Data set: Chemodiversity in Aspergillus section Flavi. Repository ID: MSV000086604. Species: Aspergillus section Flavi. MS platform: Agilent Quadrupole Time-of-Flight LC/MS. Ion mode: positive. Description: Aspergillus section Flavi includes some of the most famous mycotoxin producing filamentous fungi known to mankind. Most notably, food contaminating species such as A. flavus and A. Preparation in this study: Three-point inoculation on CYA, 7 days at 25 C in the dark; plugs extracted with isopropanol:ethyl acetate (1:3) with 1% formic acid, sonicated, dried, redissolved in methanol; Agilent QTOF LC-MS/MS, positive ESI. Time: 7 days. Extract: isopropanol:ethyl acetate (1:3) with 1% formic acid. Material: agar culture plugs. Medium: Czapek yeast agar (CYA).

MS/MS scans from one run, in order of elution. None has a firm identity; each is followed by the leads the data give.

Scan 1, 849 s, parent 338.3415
(41.0378,333)(C3H5+) (43.0533,709)(C3H7+)
(55.0539,999)(C4H7+) (57.0693,598)(C4H9+)
(69.0694,454)(C5H9+) (71.0848,211)(C5H11+)
(81.0699,291)(C6H9+) (83.0853,189)(C6H11+)
(95.0854,167)(C7H11+) (97.1005,198)(C7H13+)
What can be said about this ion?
C22H44NO+; most likely C22H43NO as [M+H]+. No structure assigned. Class: Fatty Acyls. Confidence 0.92.

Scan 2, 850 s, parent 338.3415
(57.0693,431)(C4H9+) (69.0696,999)(C5H9+)
(71.0848,379)(C5H11+) (83.0852,554)(C6H11+)
(95.0848,462)(C7H11+) (97.1006,468)(C7H13+)
(100.0750,543)(C5H10NO+) (109.1012,403)(C8H13+)
(135.1162,581)(C10H15+) (149.1313,448)(C11H17+)
Best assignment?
Tentatively the lipid FA 22:1 amide (C22H43NO, [M+H]+). Confidence 0.56.

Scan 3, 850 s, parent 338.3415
(43.0540,888)(C3H7+) (55.0541,999)(C4H7+)
(57.0694,598)(C4H9+) (67.0535,151)(C5H7+)
(69.0697,611)(C5H9+) (72.0817,181)
(81.0698,349)(C6H9+) (83.0852,211)(C6H11+)
(93.0701,149)(C7H9+) (97.1018,143)(C7H13+)
Annotation?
C22H44NO+; most likely C22H43NO as [M+H]+. No structure assigned. Class: Fatty Acyls. Confidence 0.92.

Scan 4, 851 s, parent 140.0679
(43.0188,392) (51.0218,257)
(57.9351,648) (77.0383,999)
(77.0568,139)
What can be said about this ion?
Tentative composition C5H11NNaO2+. This scan alone may not settle the call. Much of the strong signal is not assigned to this ion.

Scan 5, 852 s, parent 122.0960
(41.0383,48)(C3H5+ (loss of C5H7N)) (79.0539,484)(C6H7+ (loss of C2H5N))
(122.0957,999)(precursor)
What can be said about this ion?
Composition C8H12N+; not identified further. This scan alone may not settle the call. Confidence 0.94.

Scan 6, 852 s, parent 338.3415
(41.0383,429)(C3H5+) (43.0539,546)(C3H7+)
(55.0181,239)(C3H3O+) (55.0537,741)(C4H7+)
(57.0699,999)(C4H9+) (67.0523,220)
(69.0693,295)(C5H9+) (72.0453,237)
(83.0841,398) (97.0656,236)(C6H9O+)
Annotation?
C22H44NO+; most likely C22H43NO as [M+H]+. No structure assigned. Class: Fatty Acyls. Confidence 0.90.

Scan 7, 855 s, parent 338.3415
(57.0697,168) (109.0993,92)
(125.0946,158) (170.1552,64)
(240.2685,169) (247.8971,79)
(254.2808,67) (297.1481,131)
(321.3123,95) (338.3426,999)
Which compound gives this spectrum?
C22H44NO+; most likely C22H43NO as [M+H]+. No structure assigned.

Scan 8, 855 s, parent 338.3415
(43.0529,229) (55.0537,999)(C4H7+)
(56.9676,104) (57.0686,404)
(67.0521,146) (69.0689,384)(C5H9+)
(85.0986,211) (107.0860,124)(C8H11+)
(130.9263,137) (206.0555,78)
Which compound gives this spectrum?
Composition C22H44NO+; not identified further. This scan alone may not settle the call. Confidence 0.92.

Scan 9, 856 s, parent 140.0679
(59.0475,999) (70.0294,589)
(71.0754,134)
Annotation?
Composition C5H11NNaO2+; not identified further. This scan alone may not settle the call. Much of the strong signal is not assigned to this ion.

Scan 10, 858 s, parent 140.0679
(42.0337,289)(C2H4N+ (loss of C3H7NaO2)) (43.0182,175)(C2H3O+ (loss of C3H8NNaO))
(52.9992,648)(CH2NaO+ (loss of C4H9NO)) (68.0491,647)(C4H6N+ (loss of CH5NaO2))
(81.0692,115) (82.0648,421)(C5H8N+ (loss of H3NaO2))
(95.0606,279) (96.0773,999)(C4H11NNa+ (loss of CO2))
(108.0933,268) (140.0672,216)(precursor)
Best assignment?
C5H11NNaO2+; most likely C5H11NO2 as [M+Na]+. No structure assigned. This scan alone may not settle the call. Confidence 0.80.

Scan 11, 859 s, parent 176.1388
(58.0642,999)(C3H8N+) (59.0723,939)
(94.0641,145)(C6H8N+ (loss of CH10N2O2)) (118.0853,270)(C5H12NO2+ (loss of C2H6N2))
Annotation?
Tentative composition C7H18N3O2+. This scan alone may not settle the call. Confidence 0.82.

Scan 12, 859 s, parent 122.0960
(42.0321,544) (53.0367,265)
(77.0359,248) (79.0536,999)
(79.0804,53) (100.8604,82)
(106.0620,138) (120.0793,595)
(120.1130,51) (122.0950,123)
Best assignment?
Composition C8H12N+; not identified further. This scan alone may not settle the call.

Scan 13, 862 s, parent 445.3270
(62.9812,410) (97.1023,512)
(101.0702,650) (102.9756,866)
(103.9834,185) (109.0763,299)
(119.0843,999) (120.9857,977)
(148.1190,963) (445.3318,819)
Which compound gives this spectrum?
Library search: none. No formula scored well. Low-mass fragments fit 109.0763 C6H9N2+, 101.0702 C4H9N2O+.

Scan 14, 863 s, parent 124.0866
(42.0328,819)(C2H4N+ (loss of C4H6N2)) (43.0172,36)
(66.0340,45)(C4H4N+ (loss of C2H6N2)) (80.0479,101)
(83.0600,563)(C4H7N2+ (loss of C2H3N)) (107.0624,157)
(108.0437,104) (124.0867,999)(precursor)
Best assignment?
Composition C6H10N3+; not identified further. This scan alone may not settle the call. Confidence 0.98.

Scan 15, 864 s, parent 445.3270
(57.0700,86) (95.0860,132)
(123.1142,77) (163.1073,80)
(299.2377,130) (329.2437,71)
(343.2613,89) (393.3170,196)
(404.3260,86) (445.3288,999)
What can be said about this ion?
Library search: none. No formula scored well. Low-mass fragments fit 163.1073 C6H15N2O3+, 57.0700 C4H9+.

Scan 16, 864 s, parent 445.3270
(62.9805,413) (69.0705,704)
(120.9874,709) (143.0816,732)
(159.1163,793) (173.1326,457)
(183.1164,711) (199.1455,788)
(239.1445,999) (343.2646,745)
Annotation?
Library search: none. No formula scored well. Low-mass fragments fit 173.1326 C13H17+, 159.1163 C12H15+, 143.0816 C6H11N2O2+.

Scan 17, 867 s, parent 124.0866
(41.0378,114)(C3H5+ (loss of C3H5N3)) (42.0330,999)(C2H4N+ (loss of C4H6N2))
(65.0378,156)(C5H5+ (loss of CH5N3))
Annotation?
C6H10N3+; most likely C6H9N3 as [M+H]+. No structure assigned. Confidence 0.78.
Possible structures for C6H9N3 [M+H]+ (probability): benzene-1,3,5-triamine, Nc1cc(N)cc(N)c1 (0.28); 2-amino-4,6-dimethylpyrimidine, Cc1cc(C)nc(N)n1 (0.07); benzene-1,2,4-triamine, Nc1ccc(N)c(N)c1 (0.06); something else (0.59)

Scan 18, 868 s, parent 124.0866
(42.0332,999)(C2H4N+ (loss of C4H6N2)) (43.0289,128)
(68.0487,130)(C4H6N+ (loss of C2H4N2)) (83.0610,105)(C4H7N2+ (loss of C2H3N))
Best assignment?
C6H10N3+; most likely C6H9N3 as [M+H]+. No structure assigned. Confidence 0.82.
Possible structures for C6H9N3 [M+H]+ (probability): 2,4,6-trimethyl-1,3,5-triazine, Cc1nc(C)nc(C)n1 (0.23); something else (0.77)

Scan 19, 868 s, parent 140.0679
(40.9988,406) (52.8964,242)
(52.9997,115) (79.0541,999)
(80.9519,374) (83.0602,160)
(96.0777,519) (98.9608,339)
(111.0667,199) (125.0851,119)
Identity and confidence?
Tentative composition C5H11NNaO2+. This scan alone may not settle the call. Much of the strong signal is not assigned to this ion.

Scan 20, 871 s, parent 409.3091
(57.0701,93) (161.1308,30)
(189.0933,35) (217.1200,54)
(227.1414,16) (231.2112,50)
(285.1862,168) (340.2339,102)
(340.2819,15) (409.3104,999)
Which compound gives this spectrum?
Tentative composition C28H41O2+. This scan alone may not settle the call.

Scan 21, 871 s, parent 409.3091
(55.0539,848)(C4H7+) (69.0696,999)(C5H9+)
(95.0853,628)(C7H11+) (97.0630,422)
(123.0451,551) (135.0581,540)
(143.0859,626)(C11H11+) (171.1156,364)(C13H15+)
(173.0962,544)(C12H13O+) (189.0896,583)
Identity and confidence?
Tentative composition C28H41O2+. This scan alone may not settle the call. Confidence 0.79.
Possible structures for C28H42O3 [M+H-H2O]+ (probability): 5,8-Epidioxyergosta-6,9(11),22-trien-3-ol, CC(C)C(C)C=CC(C)C1CCC2C34C=CC5(CC(O)CCC5(C)C3=CCC12C)OO4 (0.14); something else (0.86)

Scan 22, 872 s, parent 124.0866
(42.0328,999)(C2H4N+ (loss of C4H6N2)) (43.0168,107)
(82.0654,122)(C5H8N+ (loss of CH2N2)) (83.0598,497)(C4H7N2+ (loss of C2H3N))
(96.0619,58) (124.0860,954)(precursor)
What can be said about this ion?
Composition C6H10N3+; not identified further. Class: Organonitrogen compounds. This scan alone may not settle the call. Confidence 0.98.

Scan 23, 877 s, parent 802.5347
(146.9809,101)(C2H5NaO4P+) (154.0853,52)(C8H12NO2+)
(182.0804,25)(C9H12NO3+) (362.9271,47)
(597.4834,43) (619.4741,28)
(743.4625,198)(C41H69NaO8P+ (loss of C3H9N)) (744.4622,35)
(798.1431,17) (802.5366,999)(precursor)
Identity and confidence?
Likely the lipid PC 36:5 (C44H78NO8P, [M+Na]+). Confidence 0.81.

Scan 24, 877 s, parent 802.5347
(55.0174,153)(C3H3O+) (55.0531,110)
(86.0955,156)(C5H12N+) (119.0844,110)(C9H11+)
(121.1020,96) (146.9812,999)(C2H5NaO4P+)
(597.4893,313) (619.3415,70)
(619.4708,628) (802.5367,97)(precursor)
What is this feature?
Likely the lipid PC 36:5 (C44H78NO8P, [M+Na]+). This scan alone may not settle the call. Confidence 0.75.

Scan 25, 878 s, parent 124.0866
(41.0233,43) (41.0368,150)
(41.9173,60) (42.0331,999)(C2H4N+ (loss of C4H6N2))
(66.0321,131) (83.0595,212)(C4H7N2+ (loss of C2H3N))
(109.0515,395)
What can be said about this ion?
C6H10N3+; most likely C6H9N3 as [M+H]+. No structure assigned. This scan alone may not settle the call. Confidence 0.93.
Possible structures for C6H9N3 [M+H]+ (probability): 2,4,6-trimethyl-1,3,5-triazine, Cc1nc(C)nc(C)n1 (0.14); Cyanomethine, Cc1cc(N)nc(C)n1 (0.08); 2,5-dimethylpyrimidin-4-amine, Cc1ncc(C)c(N)n1 (0.03); something else (0.75)

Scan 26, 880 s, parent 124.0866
(42.0331,948)(C2H4N+ (loss of C4H6N2)) (66.0339,117)(C4H4N+ (loss of C2H6N2))
(77.0384,69) (83.0592,974)
(124.0853,999)(precursor)
Identity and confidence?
Composition C6H10N3+; not identified further. This scan alone may not settle the call. Confidence 0.98.

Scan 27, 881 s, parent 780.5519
(184.0726,980)(C5H15NO4P+) (362.9246,60)
(634.9053,307) (763.2659,83)
(780.5562,999)(precursor)
Which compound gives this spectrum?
C44H79NO8P+; most likely C44H78NO8P as [M+H]+. No structure assigned. Class: Glycerophospholipids. Confidence 0.92.

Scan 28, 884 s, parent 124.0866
(42.0334,999)(C2H4N+ (loss of C4H6N2)) (53.0368,122)
(66.0329,752)(C4H4N+ (loss of C2H6N2))
What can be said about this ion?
C6H10N3+; most likely C6H9N3 as [M+H]+. No structure assigned. This scan alone may not settle the call. Confidence 0.91.
Possible structures for C6H9N3 [M+H]+ (probability): 3,3'-Iminobispropanenitrile, N#CCCNCCC#N (0.29); 2,4,6-trimethyl-1,3,5-triazine, Cc1nc(C)nc(C)n1 (0.16); Cyanomethine, Cc1cc(N)nc(C)n1 (0.06); something else (0.49)

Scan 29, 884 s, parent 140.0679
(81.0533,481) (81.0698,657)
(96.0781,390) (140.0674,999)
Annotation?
Tentative composition C5H11NNaO2+. This scan alone may not settle the call.

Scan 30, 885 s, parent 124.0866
(42.0328,999)(C2H4N+ (loss of C4H6N2)) (65.0384,134)(C5H5+ (loss of CH5N3))
(83.0599,100)(C4H7N2+ (loss of C2H3N))
Identity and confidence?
C6H10N3+; most likely C6H9N3 as [M+H]+. No structure assigned. This scan alone may not settle the call. Confidence 0.78.
Possible structures for C6H9N3 [M+H]+ (probability): 2,4,6-trimethyl-1,3,5-triazine, Cc1nc(C)nc(C)n1 (0.31); something else (0.69)

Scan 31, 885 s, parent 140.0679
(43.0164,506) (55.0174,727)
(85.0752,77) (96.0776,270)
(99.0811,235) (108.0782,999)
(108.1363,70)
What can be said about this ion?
Tentative composition C5H11NNaO2+. This scan alone may not settle the call.

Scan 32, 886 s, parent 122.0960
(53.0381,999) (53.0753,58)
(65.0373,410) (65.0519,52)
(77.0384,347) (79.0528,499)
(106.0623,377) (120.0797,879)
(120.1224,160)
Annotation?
Composition C8H12N+; not identified further. This scan alone may not settle the call.

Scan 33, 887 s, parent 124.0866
(42.0329,999)(C2H4N+ (loss of C4H6N2)) (43.0293,95)
(55.0405,209) (66.0321,224)
Identity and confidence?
[M+H]+ of C6H9N3; best candidate, uncertain: 3,3'-Iminobispropanenitrile, N#CCCNCCC#N. This scan alone may not settle the call. Confidence 0.61.
Possible structures for C6H9N3 [M+H]+ (probability): 3,3'-Iminobispropanenitrile, N#CCCNCCC#N (0.61); 2,5-dimethylpyrimidin-4-amine, Cc1ncc(C)c(N)n1 (0.04); something else (0.35)

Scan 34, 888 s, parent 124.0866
(42.0328,872)(C2H4N+ (loss of C4H6N2)) (79.0523,37)
(81.0536,41) (83.0602,528)(C4H7N2+ (loss of C2H3N))
(107.0590,140) (124.0861,999)(precursor)
What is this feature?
Composition C6H10N3+; not identified further. This scan alone may not settle the call. Confidence 0.96.
